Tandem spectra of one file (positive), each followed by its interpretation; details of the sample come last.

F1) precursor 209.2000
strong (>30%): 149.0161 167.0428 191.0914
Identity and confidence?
Ion formula probably C13H25N2+. This scan alone may not settle the call. Some main peaks are unassigned, so the spectrum may be mixed. It comes off at 1504 s.

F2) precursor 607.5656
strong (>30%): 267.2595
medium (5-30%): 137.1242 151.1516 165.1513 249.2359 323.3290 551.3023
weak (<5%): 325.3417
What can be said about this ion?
Composition C39H75O4+; not identified further. This scan alone may not settle the call. It comes off at 1509 s.

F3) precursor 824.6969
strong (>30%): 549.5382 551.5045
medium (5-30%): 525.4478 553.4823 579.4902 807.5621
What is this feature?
Ion formula probably C49H94NO8+. This scan alone may not settle the call. Some main peaks are unassigned, so the spectrum may be mixed. It comes off at 1510 s.

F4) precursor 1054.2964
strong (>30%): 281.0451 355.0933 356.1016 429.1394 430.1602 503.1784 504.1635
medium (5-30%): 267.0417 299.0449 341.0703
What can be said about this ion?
Reads as siloxane background ion. This scan alone may not settle the call. Estimated probability 0.93. It comes off at 1511 s.

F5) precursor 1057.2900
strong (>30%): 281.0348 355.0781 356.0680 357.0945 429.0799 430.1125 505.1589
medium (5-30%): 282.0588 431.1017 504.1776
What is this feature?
Reads as siloxane background ion. This scan alone may not settle the call. Estimated probability 0.93. It comes off at 1512 s.

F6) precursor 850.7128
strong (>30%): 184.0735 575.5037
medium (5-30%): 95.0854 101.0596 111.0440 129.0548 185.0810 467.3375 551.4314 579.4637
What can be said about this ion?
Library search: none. No confident formula. Small ions: 129.0548 C6H9O3+, 111.0440 C6H7O2+, 101.0596 C5H9O2+, 95.0854 C7H11+. It comes off at 1515 s.

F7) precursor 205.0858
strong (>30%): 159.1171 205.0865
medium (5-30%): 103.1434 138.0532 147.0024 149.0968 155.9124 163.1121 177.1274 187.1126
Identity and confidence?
Ion formula probably C12H13O3+. This scan alone may not settle the call. It comes off at 1516 s.

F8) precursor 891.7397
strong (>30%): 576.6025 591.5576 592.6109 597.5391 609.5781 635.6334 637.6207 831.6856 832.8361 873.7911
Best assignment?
Ion formula probably C53H99N2O8+. Another ion of the same compound would help confirm this. It comes off at 1519 s.

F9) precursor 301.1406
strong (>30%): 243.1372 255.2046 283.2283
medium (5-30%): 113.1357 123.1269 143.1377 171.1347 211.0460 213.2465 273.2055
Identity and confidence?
Ion formula probably C16H22NaO4+. Some main peaks are unassigned, so the spectrum may be mixed. It comes off at 1521 s.

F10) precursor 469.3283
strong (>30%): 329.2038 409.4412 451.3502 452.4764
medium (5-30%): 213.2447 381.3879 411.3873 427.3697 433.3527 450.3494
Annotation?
Ion formula probably C28H46NaO4+. It comes off at 1521 s.

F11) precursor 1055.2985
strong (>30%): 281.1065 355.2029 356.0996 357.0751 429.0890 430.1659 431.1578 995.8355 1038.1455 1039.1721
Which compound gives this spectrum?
Reads as siloxane background ion. This scan alone may not settle the call. Estimated probability 0.91. It comes off at 1522 s.

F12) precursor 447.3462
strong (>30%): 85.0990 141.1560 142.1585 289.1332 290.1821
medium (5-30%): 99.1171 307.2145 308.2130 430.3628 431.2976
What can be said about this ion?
Ion formula probably C28H47O4+. Some main peaks are unassigned, so the spectrum may be mixed. It comes off at 1526 s.

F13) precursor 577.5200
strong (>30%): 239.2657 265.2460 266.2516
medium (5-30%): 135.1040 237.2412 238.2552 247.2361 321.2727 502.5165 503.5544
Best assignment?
Composition C37H69O4+; not identified further. This scan alone may not settle the call. Some main peaks are unassigned, so the spectrum may be mixed. It comes off at 1526 s.

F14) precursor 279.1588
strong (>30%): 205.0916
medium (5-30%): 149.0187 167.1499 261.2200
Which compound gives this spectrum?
Composition C16H23O4+; not identified further. Some main peaks are unassigned, so the spectrum may be mixed. It comes off at 1531 s.

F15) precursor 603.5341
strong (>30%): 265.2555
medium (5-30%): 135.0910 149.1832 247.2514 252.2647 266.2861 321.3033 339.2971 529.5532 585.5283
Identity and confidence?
Ion formula probably C39H71O4+. Some main peaks are unassigned, so the spectrum may be mixed. It comes off at 1532 s.

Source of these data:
Organism or sample type: Homo sapiens
Acquired on: LTQ Orbitrap Velos
Preparation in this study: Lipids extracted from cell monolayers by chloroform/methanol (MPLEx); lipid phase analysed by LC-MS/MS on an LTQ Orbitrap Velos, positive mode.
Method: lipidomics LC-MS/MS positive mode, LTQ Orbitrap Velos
Extract: chloroform/methanol lipid phase (MPLEx)
Time: 24 h
Treatment: Ebola virus infection
Material: hepatocarcinoma cell line cells
Dataset: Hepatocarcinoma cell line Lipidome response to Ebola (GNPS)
